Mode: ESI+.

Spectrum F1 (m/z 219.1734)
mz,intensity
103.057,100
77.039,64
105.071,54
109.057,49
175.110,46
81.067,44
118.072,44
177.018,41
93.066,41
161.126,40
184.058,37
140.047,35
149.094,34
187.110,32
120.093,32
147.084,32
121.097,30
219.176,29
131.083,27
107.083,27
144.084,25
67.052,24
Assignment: Ion formula C15H23O+; adduct and structure open. Some main peaks are unassigned, so the spectrum may be mixed. Retention 1.8 min.

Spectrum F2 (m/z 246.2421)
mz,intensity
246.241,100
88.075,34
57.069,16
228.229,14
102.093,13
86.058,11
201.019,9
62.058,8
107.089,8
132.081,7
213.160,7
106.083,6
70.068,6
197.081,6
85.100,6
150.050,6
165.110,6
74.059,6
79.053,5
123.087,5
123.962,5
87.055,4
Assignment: Ion formula C14H32NO2+; adduct and structure open. Retention 1.8 min.

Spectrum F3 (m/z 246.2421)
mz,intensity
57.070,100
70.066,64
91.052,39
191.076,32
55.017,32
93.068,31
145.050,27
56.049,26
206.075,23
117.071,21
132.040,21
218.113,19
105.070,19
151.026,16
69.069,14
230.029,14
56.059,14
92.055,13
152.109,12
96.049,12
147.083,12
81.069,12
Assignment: Ion formula C14H32NO2+; adduct and structure open. Retention 1.8 min.

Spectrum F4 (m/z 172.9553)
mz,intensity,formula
172.955,100,C7H3Cl2O+ (precursor)
144.959,23,C6H3Cl2+ (loss of CO)
146.960,9,
145.969,2,
110.981,2,
156.042,1,
74.015,1,
Assignment: Best ion formula, uncertain: C7H3Cl2O+. Estimated probability 0.83. Retention 1.9 min.

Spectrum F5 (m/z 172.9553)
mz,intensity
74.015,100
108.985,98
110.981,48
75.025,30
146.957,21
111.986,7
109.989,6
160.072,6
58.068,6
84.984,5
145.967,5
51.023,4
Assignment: Best ion formula, uncertain: C7H3Cl2O+. May be an in-source fragment. Retention 1.9 min.

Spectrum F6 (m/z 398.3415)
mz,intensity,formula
398.340,100,C27H44NO+ (precursor)
98.098,31,C6H12N+
55.053,9,C4H7+
99.095,8,
70.062,7,
146.109,7,
134.103,6,
327.299,4,
396.741,4,
95.085,3,C7H11+
204.173,3,C14H22N+ (loss of C13H22O)
126.127,3,C8H16N+
254.203,2,
Assignment: Likely formula C27H43NO ([M+H]+, ion C27H44NO+). Class: Steroids and steroid derivatives. Estimated probability 0.89. Retention 1.9 min.
Structure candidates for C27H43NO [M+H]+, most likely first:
0.43 Solanidine, CC1CCC2C(C)C3C(CC4C5CC=C6CC(O)CCC6(C)C5CCC43C)N2C1
0.05 CC1CCC2C(C)C3C(CC4C5CCC6=CC(O)CCC6(C)C5CCC43C)N2C1
0.04 Veralinine, CC1CCC(C(C)C2(C)CCC3C2=CCC2C3CC=C3CC(O)CCC32C)NC1
0.48 something else

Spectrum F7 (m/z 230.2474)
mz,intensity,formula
57.069,100,C4H9+ (loss of C10H23NO)
58.070,21,
55.051,21,
148.113,12,
67.043,7,
83.088,7,
Assignment: Best ion formula, uncertain: C14H32NO+. Estimated probability 0.87. Retention 2.0 min.

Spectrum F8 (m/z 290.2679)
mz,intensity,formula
290.271,100,C16H36NO3+ (precursor)
242.245,68,C15H32NO+ (loss of CH4O2)
71.083,46,
243.252,44,
74.057,37,
58.066,36,C3H8N+
57.071,36,C4H9+
122.081,30,C4H12NO3+ (loss of C12H24)
55.053,25,C4H7+
86.056,23,
56.049,21,C3H6N+
107.086,21,C8H11+ (loss of C8H25NO3)
145.098,20,
131.081,18,
95.050,15,C6H7O+ (loss of C10H29NO2)
164.119,15,
244.236,13,
95.080,12,
68.050,11,C4H6N+
88.076,11,C4H10NO+
101.059,10,C5H9O2+ (loss of C11H27NO)
85.027,9,C4H5O2+
Assignment: Best ion formula, uncertain: C16H36NO3+. Estimated probability 0.69. Retention 2.0 min.
Structure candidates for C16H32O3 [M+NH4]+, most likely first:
0.07 16-hydroxypalmitic acid, O=C(O)CCCCCCCCCCCCCCCO
0.04 hydroxyhexadecanoate, CCCCCCCCCCCCCCC(O)C(=O)O
0.89 something else

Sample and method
Organism or sample type: Antarctic bacteria
Acquired on: Agilent QTOF
Medium: M1
Treatment: sodium nitroprusside (SNP)
Dataset: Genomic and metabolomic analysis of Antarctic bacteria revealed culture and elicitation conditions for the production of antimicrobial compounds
Tags: Metabolome, Antarctic, Bacteria
Repository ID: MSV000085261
